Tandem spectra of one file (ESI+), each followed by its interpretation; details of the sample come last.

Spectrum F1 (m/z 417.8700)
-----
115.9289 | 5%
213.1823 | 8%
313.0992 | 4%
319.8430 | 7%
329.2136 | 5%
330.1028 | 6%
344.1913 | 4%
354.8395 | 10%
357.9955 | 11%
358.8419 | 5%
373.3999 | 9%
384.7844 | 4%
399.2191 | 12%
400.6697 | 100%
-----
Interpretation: Reads as inorganic or metal-containing ion. This scan alone may not settle the call. Estimated probability 0.78. Retention 1.9 min.

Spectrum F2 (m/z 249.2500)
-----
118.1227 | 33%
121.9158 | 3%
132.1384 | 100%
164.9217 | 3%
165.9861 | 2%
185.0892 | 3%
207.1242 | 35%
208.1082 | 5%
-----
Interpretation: No confident match or formula. Retention 8.7 min.

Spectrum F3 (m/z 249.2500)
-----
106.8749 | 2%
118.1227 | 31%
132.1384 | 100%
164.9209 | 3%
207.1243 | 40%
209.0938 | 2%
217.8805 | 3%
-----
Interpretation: No annotation. Retention 7.7 min.

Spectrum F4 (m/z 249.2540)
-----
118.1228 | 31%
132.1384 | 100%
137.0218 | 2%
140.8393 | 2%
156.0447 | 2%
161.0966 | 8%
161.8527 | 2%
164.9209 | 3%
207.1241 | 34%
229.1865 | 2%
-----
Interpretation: By mass alone: 132.1384 C7H18NO+, 118.1228 C6H16NO+. Retention 10.3 min.

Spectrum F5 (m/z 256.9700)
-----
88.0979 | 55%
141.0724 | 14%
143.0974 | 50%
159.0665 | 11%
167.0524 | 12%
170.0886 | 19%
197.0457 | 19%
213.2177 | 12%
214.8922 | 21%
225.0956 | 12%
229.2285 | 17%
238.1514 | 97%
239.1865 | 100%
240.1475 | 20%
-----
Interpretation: Reads as inorganic or metal-containing ion. This scan alone may not settle the call. Estimated probability 0.78. Retention 9.2 min.

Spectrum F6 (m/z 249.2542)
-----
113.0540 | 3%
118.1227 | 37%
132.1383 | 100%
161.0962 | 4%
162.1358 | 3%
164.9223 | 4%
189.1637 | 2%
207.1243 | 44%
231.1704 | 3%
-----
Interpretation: By mass alone: 132.1383 C7H18NO+, 118.1227 C6H16NO+. Retention 8.3 min.

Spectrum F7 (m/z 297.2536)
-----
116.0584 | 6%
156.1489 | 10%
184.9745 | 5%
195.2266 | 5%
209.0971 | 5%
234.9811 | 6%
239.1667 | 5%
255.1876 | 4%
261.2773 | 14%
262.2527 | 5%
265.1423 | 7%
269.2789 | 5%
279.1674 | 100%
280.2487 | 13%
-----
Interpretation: Precursor loses HCl to 261.2773. Retention 5.3 min.

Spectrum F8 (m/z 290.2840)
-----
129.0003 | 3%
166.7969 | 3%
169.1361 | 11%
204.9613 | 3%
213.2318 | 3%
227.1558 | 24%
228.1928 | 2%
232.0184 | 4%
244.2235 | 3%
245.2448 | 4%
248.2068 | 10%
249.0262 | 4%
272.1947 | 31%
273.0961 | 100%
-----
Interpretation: Tentative composition C20H36N+. Some main peaks are unassigned, so the spectrum may be mixed. Retention 6.0 min.

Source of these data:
Mass spectrometer: LTQ Velos ETD
Study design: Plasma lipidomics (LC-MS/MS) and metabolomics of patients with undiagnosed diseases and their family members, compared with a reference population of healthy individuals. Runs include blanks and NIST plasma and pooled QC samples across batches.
Run type: blank
Method: LC-MS/MS lipidomics, positive mode
Project: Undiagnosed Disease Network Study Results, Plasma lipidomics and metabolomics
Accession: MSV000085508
